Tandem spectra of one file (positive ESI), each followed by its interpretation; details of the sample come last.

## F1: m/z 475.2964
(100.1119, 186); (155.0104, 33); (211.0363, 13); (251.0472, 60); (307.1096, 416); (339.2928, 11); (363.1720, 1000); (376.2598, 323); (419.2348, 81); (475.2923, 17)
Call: Ion formula probably C28H44O4P+. This spectrum alone may not be enough to confirm it. (p = 0.66). Eluted at 750 s.
Peak formulas, by exact mass: m/z 251.0472 C12H12O4P+ | m/z 307.1096 C16H20O4P+ | m/z 363.1720 C20H28O4P+ | m/z 419.2348 C24H36O4P+ loss of C4H8 | m/z 475.2923 C28H44O4P+ (precursor)
Structure candidates for C28H43O4P [M+H]+, most likely first: bis(2,4-ditert-butylphenyl) hydrogen phosphate, CC(C)(C)c1ccc(OP(=O)(O)Oc2ccc(C(C)(C)C)cc2C(C)(C)C)c(C(C)(C)C)c1 22% | bis(3,5-ditert-butyl-4-hydroxyphenyl)phosphinic acid, CC(C)(C)c1cc(P(=O)(O)c2cc(C(C)(C)C)c(O)c(C(C)(C)C)c2)cc(C(C)(C)C)c1O 4% | CC(C)(C)c1cc(-c2cc(C(C)(C)C)cc(C(C)(C)C)c2OP(O)O)c(O)c(C(C)(C)C)c1 3% | bis(3,5-ditert-butylphenyl) hydrogen phosphate, CC(C)(C)c1cc(OP(=O)(O)Oc2cc(C(C)(C)C)cc(C(C)(C)C)c2)cc(C(C)(C)C)c1 3% | something else 68%

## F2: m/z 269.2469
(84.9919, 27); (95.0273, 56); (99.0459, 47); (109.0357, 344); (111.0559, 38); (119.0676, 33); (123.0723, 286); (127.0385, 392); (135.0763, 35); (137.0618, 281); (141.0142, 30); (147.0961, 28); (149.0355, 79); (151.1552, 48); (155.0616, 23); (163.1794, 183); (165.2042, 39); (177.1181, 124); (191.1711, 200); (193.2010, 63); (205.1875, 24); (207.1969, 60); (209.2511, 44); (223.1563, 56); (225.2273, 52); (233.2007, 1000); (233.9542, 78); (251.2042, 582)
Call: The ion is C17H33O2+. A better scan would help confirm this. Some main peaks are unassigned, so the spectrum may be mixed. Eluted at 769 s.

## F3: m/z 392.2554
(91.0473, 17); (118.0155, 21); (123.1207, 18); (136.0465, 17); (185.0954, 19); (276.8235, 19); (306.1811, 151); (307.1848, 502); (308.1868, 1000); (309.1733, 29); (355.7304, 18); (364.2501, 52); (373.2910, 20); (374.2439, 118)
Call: Likely formula C21H33N3O4 ([M+H]+, ion C21H34N3O4+). A better scan would help confirm this. (p = 0.72). Eluted at 769 s.
Peak formulas, by exact mass: m/z 306.1811 C16H24N3O3+ loss of C5H10O | m/z 308.1868 C17H26NO4+ loss of C4H8N2 | m/z 374.2439 C21H32N3O3+ loss of H2O

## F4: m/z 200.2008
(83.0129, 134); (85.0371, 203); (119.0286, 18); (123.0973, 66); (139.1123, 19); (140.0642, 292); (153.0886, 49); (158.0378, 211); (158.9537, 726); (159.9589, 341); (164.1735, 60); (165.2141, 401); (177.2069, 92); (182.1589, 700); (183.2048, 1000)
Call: Ion formula probably C12H26NO+. A better scan would help confirm this. Some main peaks are unassigned, so the spectrum may be mixed. Eluted at 779 s.

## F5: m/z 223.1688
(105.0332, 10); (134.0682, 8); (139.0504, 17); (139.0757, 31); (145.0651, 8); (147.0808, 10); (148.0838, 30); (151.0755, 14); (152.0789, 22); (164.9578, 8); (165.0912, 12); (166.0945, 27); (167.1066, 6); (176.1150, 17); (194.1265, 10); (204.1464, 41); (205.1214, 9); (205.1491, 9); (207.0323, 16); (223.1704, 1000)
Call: Mass differences fit C4H8 to 167.1066. Eluted at 788 s.

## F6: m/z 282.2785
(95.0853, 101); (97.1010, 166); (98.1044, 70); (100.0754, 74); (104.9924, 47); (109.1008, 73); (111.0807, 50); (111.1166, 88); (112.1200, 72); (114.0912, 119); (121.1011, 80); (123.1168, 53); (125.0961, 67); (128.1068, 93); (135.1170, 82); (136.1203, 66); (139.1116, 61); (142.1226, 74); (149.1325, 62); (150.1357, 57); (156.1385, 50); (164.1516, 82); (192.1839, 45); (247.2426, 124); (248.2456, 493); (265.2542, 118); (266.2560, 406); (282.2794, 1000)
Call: The ion is C18H36NO+. (p = 0.91). Eluted at 791 s.
Peak formulas, by exact mass: m/z 95.0853 C7H11+ | m/z 97.1010 C7H13+ | m/z 100.0754 C5H10NO+ | m/z 109.1008 C8H13+ | m/z 111.0807 C7H11O+ | m/z 111.1166 C8H15+ | m/z 114.0912 C6H12NO+ | m/z 121.1011 C9H13+ | m/z 123.1168 C9H15+ | m/z 125.0961 C8H13O+ | m/z 128.1068 C7H14NO+ | m/z 135.1170 C10H15+ | m/z 139.1116 C9H15O+ | m/z 142.1226 C8H16NO+ | m/z 149.1325 C11H17+ | m/z 156.1385 C9H18NO+ | m/z 247.2426 C18H31+ loss of H2O + NH3 | m/z 282.2794 C18H36NO+ (precursor)

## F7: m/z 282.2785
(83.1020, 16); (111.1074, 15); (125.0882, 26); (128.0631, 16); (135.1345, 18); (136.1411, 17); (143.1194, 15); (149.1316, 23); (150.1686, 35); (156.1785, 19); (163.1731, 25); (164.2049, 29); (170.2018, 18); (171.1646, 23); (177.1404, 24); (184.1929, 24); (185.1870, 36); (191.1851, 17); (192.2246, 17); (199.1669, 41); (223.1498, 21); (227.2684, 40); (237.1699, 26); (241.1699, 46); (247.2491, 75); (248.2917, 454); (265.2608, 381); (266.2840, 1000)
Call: Ion formula probably C18H36NO+. Eluted at 792 s.

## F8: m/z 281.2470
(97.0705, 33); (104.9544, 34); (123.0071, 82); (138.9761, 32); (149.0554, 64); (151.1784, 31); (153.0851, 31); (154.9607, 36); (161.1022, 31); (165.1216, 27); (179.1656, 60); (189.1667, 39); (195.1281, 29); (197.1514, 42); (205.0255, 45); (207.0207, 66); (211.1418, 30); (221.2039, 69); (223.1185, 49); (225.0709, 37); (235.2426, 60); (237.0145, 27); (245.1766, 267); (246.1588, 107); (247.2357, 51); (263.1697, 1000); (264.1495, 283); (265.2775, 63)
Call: The ion is C18H33O2+. A better scan would help confirm this. Some main peaks are unassigned, so the spectrum may be mixed. Eluted at 798 s.

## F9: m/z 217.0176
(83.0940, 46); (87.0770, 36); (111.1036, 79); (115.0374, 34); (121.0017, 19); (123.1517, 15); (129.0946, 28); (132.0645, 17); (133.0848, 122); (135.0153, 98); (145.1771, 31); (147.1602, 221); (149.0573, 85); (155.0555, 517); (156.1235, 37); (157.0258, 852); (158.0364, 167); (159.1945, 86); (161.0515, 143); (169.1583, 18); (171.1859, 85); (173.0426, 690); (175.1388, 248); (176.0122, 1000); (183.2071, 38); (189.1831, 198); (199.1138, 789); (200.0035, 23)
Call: No confident match or formula. Eluted at 799 s.

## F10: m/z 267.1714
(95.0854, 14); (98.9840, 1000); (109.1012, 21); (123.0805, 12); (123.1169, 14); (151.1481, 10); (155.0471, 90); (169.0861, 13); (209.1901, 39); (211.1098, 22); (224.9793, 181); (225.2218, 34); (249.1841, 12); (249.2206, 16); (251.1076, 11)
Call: [M+H]+ of C12H27O4P, probably Tributyl phosphate, CCCCOP(=O)(OCCCC)OCCCC. Likely class: Organic phosphoric acids and derivatives. (p = 0.88). Eluted at 804 s.
Peak formulas, by exact mass: m/z 98.9840 H4O4P+ | m/z 155.0471 C4H12O4P+
Structure candidates for C12H27O4P [M+H]+, most likely first: Tributyl phosphate, CCCCOP(=O)(OCCCC)OCCCC 88% | something else 12%

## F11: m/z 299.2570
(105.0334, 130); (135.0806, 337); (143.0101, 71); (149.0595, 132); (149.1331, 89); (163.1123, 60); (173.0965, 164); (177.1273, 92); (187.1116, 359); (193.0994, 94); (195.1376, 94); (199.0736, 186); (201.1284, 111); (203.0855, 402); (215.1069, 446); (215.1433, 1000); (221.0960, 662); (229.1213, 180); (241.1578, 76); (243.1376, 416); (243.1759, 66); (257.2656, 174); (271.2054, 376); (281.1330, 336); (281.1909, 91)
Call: Ion formula probably C18H35O3+. A better scan would help confirm this. Eluted at 806 s.

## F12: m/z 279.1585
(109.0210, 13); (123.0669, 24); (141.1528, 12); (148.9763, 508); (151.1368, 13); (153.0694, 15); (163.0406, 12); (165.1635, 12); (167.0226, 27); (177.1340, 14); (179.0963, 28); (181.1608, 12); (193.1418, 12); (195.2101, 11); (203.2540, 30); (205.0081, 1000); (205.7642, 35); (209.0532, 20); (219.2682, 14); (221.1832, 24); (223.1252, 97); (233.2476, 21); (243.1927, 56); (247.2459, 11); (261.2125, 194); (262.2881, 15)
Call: The ion is C16H23O4+. A better scan would help confirm this. Some main peaks are unassigned, so the spectrum may be mixed. Eluted at 811 s.

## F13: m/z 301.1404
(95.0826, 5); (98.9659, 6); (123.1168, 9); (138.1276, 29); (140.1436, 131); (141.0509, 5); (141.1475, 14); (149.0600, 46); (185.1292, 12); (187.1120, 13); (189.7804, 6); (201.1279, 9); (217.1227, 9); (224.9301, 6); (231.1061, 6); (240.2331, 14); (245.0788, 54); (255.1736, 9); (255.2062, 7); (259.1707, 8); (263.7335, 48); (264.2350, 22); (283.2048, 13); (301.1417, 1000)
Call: Ion formula probably C16H22NaO4+. Eluted at 814 s.

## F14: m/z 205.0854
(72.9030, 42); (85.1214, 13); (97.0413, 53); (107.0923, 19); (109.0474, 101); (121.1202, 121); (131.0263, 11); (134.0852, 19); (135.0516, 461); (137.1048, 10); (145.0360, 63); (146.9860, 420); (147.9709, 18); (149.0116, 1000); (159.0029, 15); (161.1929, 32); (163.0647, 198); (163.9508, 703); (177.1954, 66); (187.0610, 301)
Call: The ion is C12H13O3+. A better scan would help confirm this. Some main peaks are unassigned, so the spectrum may be mixed. Eluted at 821 s.

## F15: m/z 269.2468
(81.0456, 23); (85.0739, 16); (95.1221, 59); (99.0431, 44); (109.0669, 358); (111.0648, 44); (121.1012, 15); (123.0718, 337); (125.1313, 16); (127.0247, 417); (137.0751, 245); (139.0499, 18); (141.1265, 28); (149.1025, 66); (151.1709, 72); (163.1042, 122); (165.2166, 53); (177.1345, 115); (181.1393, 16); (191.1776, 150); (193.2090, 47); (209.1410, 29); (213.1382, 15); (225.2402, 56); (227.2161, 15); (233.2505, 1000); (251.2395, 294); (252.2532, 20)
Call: The ion is C17H33O2+. A better scan would help confirm this. Some main peaks are unassigned, so the spectrum may be mixed. Eluted at 828 s.

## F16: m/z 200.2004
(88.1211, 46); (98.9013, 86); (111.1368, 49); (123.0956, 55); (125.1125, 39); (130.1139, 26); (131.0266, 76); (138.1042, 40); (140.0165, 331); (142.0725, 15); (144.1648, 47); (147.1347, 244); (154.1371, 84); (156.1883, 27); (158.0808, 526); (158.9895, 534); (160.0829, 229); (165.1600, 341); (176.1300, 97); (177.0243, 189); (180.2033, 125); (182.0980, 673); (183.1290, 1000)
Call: Ion formula probably C12H26NO+. Some main peaks are unassigned, so the spectrum may be mixed. Eluted at 841 s.

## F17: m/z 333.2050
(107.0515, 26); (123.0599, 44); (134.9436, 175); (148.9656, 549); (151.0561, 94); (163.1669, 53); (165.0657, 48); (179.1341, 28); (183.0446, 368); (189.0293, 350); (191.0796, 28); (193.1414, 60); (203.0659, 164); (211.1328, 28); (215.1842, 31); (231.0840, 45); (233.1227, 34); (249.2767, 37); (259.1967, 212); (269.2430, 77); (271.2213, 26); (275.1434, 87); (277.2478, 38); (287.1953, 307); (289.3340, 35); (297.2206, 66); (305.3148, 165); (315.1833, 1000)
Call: Ion formula probably C20H29O4+. Some main peaks are unassigned, so the spectrum may be mixed. Eluted at 844 s.

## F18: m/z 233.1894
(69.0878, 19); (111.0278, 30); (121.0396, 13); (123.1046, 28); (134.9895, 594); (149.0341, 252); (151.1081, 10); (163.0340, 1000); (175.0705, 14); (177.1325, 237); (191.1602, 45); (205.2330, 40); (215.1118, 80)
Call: The ion is C16H25O+. A better scan would help confirm this. Some main peaks are unassigned, so the spectrum may be mixed. Eluted at 867 s.

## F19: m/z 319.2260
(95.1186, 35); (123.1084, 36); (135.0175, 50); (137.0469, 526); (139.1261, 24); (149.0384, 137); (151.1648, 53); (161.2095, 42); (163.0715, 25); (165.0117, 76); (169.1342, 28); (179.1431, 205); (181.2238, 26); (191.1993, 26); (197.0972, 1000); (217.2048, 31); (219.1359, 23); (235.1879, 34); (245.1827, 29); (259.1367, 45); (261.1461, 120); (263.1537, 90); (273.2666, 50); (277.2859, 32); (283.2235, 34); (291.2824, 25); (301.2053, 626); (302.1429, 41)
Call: The ion is C20H31O3+. A better scan would help confirm this. Some main peaks are unassigned, so the spectrum may be mixed. Eluted at 868 s.

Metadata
Species: Homo sapiens
Mass spectrometer: LTQ Orbitrap Velos
Method: lipidomics, positive mode
Material: Calu-3 2B4 cells
Treatment: icMERS-CoV infection
Time: 0 hours
Study: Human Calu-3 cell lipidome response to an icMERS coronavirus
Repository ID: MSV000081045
